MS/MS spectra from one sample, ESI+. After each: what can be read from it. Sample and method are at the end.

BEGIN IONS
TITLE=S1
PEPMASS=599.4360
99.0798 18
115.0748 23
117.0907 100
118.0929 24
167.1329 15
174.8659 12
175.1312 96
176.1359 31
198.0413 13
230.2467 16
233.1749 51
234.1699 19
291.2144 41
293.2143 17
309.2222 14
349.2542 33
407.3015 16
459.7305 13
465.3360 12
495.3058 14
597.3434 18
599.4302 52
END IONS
[M+H]+ of C30H62O11; best candidate, uncertain: PPG (10), CC(O)COC(C)COC(C)COC(C)COC(C)COC(C)COC(C)COC(C)COC(C)COC(C)CO. RT 312 s.

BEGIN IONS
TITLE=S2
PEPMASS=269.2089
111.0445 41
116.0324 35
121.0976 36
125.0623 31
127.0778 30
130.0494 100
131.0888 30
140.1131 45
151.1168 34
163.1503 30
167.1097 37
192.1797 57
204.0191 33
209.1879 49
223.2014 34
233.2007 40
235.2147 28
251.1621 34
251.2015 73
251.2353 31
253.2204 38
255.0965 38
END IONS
Neutral losses: C2H4O2 to 209.1879. RT 316 s.

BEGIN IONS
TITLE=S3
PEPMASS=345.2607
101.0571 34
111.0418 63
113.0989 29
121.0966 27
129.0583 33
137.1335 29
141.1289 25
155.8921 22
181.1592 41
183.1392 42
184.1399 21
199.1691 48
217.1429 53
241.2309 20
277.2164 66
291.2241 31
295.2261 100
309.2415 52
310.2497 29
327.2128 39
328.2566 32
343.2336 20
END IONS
Ion formula probably C19H37O5+. A better scan would help confirm this. Some main peaks are unassigned, so the spectrum may be mixed. RT 319 s.

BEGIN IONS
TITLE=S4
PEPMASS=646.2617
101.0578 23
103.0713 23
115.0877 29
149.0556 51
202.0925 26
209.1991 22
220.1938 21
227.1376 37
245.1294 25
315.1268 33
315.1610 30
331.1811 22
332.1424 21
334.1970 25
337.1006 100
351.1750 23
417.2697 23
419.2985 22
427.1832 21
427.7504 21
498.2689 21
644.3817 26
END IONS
Ion formula probably C36H40NO10+. Another ion of the same compound would help confirm this. RT 336 s.

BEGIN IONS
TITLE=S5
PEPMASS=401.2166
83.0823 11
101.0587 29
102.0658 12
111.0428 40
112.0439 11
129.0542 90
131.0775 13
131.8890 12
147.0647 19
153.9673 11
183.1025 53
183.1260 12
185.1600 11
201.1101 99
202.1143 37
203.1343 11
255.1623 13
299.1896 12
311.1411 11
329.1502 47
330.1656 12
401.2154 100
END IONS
Ion formula probably C20H33O8+. RT 311 s.

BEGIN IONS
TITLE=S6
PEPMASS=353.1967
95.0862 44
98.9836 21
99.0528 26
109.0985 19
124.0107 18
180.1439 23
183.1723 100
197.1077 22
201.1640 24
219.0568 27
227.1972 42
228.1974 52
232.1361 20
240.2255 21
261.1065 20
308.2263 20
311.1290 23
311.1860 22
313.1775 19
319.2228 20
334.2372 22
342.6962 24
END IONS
Neutral losses: C2H2O to 311.1860. By mass alone: 95.0862 C7H11+. RT 330 s.

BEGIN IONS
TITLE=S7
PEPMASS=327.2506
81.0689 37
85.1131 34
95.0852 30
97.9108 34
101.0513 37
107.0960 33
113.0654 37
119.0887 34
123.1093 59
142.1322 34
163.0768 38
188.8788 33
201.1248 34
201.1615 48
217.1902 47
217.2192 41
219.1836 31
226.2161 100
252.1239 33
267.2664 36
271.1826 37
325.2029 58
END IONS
Ion formula probably C19H35O4+. A better scan would help confirm this. Some main peaks are unassigned, so the spectrum may be mixed. RT 337 s.

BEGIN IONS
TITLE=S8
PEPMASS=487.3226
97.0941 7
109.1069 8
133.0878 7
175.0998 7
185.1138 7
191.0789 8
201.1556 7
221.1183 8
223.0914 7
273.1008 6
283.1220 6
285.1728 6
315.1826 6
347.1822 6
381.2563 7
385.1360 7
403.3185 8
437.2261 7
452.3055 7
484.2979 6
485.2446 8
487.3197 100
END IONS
Ion formula probably C24H48NaO8+. Another ion of the same compound would help confirm this. RT 331 s.

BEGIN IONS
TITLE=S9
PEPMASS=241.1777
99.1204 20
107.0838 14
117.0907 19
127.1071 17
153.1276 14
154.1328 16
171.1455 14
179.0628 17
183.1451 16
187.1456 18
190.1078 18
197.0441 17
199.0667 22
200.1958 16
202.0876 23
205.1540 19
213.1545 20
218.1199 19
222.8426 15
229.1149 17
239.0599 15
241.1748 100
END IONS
Ion formula probably C12H26NaO3+. Another ion of the same compound would help confirm this. Some main peaks are unassigned, so the spectrum may be mixed. RT 333 s.

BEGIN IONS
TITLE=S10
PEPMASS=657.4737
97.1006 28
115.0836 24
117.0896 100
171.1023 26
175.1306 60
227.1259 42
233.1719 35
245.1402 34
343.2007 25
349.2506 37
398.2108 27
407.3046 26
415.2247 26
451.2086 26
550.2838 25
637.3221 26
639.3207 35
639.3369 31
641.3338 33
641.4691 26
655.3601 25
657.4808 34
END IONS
Ion formula probably C33H69O12+. A better scan would help confirm this. Some main peaks are unassigned, so the spectrum may be mixed. RT 332 s.

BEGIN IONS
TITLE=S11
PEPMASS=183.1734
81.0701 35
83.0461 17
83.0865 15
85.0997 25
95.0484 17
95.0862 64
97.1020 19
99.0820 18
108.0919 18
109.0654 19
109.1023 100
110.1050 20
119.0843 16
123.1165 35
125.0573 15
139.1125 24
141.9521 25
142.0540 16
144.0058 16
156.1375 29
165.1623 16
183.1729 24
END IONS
C12H23O+; most likely C12H22O as [M+H]+. No structure assigned. RT 308 s.

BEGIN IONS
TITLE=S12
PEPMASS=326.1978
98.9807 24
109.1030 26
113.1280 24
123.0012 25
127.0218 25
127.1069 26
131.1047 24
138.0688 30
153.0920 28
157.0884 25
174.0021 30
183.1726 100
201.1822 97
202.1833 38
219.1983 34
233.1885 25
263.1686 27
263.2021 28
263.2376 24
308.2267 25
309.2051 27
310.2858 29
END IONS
Ion formula probably C14H32NO5S+. Another ion of the same compound would help confirm this. Some main peaks are unassigned, so the spectrum may be mixed. RT 309 s.

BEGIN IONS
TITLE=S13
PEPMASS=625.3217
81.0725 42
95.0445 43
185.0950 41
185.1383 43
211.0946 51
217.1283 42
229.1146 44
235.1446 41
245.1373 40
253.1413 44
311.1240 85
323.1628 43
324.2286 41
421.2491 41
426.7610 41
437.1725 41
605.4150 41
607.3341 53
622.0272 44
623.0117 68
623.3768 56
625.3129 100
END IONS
Ion formula probably C30H50NaO12+. Another ion of the same compound would help confirm this. RT 326 s.

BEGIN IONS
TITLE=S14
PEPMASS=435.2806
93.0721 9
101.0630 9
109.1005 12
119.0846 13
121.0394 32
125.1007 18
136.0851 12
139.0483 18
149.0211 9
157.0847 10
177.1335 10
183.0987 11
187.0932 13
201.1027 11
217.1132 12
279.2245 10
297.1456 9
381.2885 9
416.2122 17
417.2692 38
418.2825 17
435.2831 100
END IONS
Neutral losses: H2O to 417.2692. By mass alone: 119.0846 C9H11+, 109.1005 C8H13+. RT 321 s.

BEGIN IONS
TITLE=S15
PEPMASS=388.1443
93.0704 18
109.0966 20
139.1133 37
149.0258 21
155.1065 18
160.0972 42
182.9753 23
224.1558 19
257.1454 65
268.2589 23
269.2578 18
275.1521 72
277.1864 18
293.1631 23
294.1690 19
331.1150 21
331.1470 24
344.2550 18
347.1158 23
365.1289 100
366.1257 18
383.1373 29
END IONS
By mass alone: 160.0972 C7H14NO3+, 93.0704 C7H9+. RT 315 s.

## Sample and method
Organism: Homo sapiens
MS platform: maXis
Sample: material: skin swab, pinky finger; extract: ethanol-water (1:1); method: C18 reverse phase, ESI positive, maXis Impact HD; clinical group: healthy
Data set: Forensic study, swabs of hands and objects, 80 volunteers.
